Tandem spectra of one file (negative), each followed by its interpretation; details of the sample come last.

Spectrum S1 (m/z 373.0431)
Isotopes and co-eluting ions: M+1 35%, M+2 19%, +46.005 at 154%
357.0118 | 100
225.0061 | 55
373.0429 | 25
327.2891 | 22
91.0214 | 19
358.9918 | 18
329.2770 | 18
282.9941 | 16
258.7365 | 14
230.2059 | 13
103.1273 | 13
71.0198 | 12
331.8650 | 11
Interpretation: Formula candidates: C16H13N4O3S2- (45% of fragment height). Elutes at 2.2 min. CE 35.

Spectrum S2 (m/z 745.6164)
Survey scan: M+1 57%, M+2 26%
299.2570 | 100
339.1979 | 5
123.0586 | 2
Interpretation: Formula candidates: C42H86N2O6P- (66% of fragment height). Elutes at 2.0 min. CE 35.

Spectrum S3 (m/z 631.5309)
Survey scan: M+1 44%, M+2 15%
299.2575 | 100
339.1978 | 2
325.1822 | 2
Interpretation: Formula candidates: C40H71O5- (76% of fragment height). Elutes at 2.0 min. CE 35.

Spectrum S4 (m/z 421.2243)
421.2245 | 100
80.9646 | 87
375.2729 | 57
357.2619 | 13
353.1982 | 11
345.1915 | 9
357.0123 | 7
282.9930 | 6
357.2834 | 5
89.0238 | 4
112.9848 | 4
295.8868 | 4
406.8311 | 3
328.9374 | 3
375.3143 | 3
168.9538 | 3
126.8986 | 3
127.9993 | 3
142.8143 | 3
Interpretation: Assigned ions: 357.2619 C20H37O5-, 345.1915 C17H29O7-, 80.9646 HO3S-. C20H37O7S-; most likely C20H38O7S as [M-H]-. No structure assigned. Estimated probability 0.84. The spectrum may be mixed. Elutes at 1.8 min. CE 35.
Ranked candidates for C20H38O7S [M-H]-: Docusate, CCCCC(CC)COC(=O)CC(C(=O)OCC(CC)CCCC)S(=O)(=O)O: 0.26 | 1,4-dioctoxy-1,4-dioxobutane-2-sulfonic acid, CCCCCCCCOC(=O)CC(C(=O)OCCCCCCCC)S(=O)(=O)O: 0.10 | 2,3-bis(2-ethylhexyl)-2-sulfobutanedioic acid, CCCCC(CC)CC(C(=O)O)C(CC(CC)CCCC)(C(=O)O)S(=O)(=O)O: 0.08 | none of these: 0.56

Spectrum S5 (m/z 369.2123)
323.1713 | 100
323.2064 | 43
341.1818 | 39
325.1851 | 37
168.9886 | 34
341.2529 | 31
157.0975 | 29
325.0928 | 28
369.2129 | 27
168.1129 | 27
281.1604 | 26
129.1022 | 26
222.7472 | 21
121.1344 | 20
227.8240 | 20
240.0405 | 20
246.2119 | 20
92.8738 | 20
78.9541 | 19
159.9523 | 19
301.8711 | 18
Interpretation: Formula candidates: C17H29N4O5- (52% of fragment height). Losses from the precursor: C2H4 to 341.1818, CH2O2 to 323.2064, C2H6O to 323.1713. The spectrum may be mixed. Elutes at 1.8 min. CE 35.

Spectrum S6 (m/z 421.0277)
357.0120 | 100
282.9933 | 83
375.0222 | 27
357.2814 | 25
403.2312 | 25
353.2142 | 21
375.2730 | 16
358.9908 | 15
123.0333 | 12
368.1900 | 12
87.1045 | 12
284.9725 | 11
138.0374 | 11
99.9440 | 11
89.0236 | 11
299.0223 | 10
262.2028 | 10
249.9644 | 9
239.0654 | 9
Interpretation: Losses from the precursor: CH2O2 + H2O to 357.0120. The spectrum may be mixed. Elutes at 2.0 min. CE 35.

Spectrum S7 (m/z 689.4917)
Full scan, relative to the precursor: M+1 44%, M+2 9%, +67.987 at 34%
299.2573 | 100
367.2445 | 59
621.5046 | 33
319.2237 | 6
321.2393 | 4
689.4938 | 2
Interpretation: Formula candidates: C41H70O6P- (97% of fragment height); C48H65O3- (97% of fragment height). If right, neutral C41H71O6P, [M-H]-. Assuming C41H70O6P-: fragment formulas: 319.2237 C20H31O3-, 299.2573 C18H35O3-. Elutes at 2.1 min. CE 35.

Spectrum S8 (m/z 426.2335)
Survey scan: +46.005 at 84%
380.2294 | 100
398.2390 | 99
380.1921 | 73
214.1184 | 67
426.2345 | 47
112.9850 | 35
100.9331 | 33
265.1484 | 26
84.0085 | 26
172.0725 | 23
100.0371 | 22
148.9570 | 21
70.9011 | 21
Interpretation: Losses from the precursor: CO to 398.2390, CH2O2 to 380.2294, C2H6O to 380.1921. Elutes at 1.8 min. CE 35.

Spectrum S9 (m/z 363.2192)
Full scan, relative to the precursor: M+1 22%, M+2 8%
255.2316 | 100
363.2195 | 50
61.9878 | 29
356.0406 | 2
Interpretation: Best ion formula, uncertain: C18H35O5S-. This scan alone may not settle the call. Estimated probability 0.70. Elutes at 2.1 min. CE 35.

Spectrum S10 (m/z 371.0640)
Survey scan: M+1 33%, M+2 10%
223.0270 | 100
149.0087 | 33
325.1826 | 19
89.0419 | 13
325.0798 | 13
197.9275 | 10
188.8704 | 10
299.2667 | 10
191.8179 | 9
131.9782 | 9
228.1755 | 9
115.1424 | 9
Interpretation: Formula candidates: C13H15N4O7S- (53% of fragment height). Elutes at 1.9 min. CE 35.

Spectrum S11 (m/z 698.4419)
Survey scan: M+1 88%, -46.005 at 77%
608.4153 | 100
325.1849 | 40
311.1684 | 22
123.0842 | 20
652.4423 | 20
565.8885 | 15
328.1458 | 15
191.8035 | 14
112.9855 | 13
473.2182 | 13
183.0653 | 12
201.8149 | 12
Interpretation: Formula candidates: C44H60NO6- (66% of fragment height). Elutes at 1.9 min. CE 35.

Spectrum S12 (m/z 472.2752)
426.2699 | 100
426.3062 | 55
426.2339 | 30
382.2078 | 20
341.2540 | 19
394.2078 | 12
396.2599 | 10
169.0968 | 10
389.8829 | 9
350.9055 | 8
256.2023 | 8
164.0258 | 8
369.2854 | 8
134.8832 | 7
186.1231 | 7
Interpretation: Best ion formula, uncertain: C21H38N5O7-. This scan alone may not settle the call. Estimated probability 0.88. The spectrum may be mixed. Elutes at 1.8 min. CE 35.

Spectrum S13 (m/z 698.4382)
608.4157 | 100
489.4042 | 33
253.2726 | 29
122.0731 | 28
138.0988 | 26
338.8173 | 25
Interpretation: Best ion formula, uncertain: C33H60N7O9-. This scan alone may not settle the call. Estimated probability 0.67. Elutes at 2.0 min. CE 35.

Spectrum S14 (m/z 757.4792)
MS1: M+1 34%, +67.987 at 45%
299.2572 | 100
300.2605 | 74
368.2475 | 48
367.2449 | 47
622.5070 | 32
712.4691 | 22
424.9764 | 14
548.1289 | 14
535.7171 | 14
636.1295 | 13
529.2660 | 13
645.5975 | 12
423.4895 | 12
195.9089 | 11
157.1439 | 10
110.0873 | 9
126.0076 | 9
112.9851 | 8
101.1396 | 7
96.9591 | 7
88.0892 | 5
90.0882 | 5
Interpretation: Not annotated. Elutes at 2.0 min. CE 35.

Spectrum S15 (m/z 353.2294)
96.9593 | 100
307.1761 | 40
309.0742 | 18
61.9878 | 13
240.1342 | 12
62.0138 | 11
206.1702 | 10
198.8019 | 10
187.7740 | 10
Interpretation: Best ion formula, uncertain: C20H33O5-. This scan alone may not settle the call. The spectrum may be mixed. Elutes at 1.8 min. CE 35.

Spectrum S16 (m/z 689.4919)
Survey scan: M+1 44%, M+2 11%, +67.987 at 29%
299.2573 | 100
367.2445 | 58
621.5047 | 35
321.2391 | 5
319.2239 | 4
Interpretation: Formula candidates: C41H70O6P- (100% of fragment height); C48H65O3- (100% of fragment height). If right, neutral C41H71O6P, [M-H]-. Assuming C41H70O6P-: fragment formulas: 321.2391 C20H33O3-, 299.2573 C18H35O3-. Elutes at 2.0 min. CE 35.

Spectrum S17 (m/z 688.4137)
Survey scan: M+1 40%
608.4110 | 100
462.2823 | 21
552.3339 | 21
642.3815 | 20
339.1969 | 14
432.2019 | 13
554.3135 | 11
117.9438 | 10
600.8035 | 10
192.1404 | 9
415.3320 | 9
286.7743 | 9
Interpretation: C32H59ClN7O7-; most likely C32H59N7O7 as [M+Cl]-. No structure assigned. This scan alone may not settle the call. Estimated probability 0.80. Elutes at 2.0 min. CE 35.

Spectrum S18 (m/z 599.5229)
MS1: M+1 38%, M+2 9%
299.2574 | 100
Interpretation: Ion formula C36H71O6-; adduct and structure open. This scan alone may not settle the call. Estimated probability 0.97. Elutes at 2.1 min. CE 35.

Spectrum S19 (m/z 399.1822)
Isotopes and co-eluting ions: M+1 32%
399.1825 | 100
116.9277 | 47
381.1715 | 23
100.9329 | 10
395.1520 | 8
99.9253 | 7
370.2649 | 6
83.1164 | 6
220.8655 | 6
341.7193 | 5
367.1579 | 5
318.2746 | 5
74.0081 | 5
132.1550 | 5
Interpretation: Losses from the precursor: H2O to 381.1715, CH4O to 367.1579. Elutes at 2.2 min. CE 35.

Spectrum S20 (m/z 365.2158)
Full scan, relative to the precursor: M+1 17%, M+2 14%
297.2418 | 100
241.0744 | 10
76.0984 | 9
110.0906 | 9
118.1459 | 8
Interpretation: Formula candidates: C21H33O3S- (45% of fragment height). Elutes at 2.0 min. CE 35.

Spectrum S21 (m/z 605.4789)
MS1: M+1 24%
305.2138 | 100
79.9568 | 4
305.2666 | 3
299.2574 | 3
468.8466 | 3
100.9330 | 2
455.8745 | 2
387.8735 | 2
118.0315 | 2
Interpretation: Formula candidates: C37H65O6- (50% of fragment height). Elutes at 2.1 min. CE 35.

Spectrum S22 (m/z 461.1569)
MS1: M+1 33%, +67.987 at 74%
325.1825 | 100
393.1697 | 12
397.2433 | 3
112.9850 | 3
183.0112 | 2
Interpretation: Formula candidates: C28H26FO3S- (85% of fragment height). Elutes at 1.8 min. CE 35.

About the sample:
Species: Homo sapiens
MS platform: Obitrap ID-X Tribrid
Run details: method: HILIC, negative ESI, metabolomics; time: 834 days post-mortem; clinical group: deceased body donor; material: tibial bone; decomposition stage: Skeletonised
Data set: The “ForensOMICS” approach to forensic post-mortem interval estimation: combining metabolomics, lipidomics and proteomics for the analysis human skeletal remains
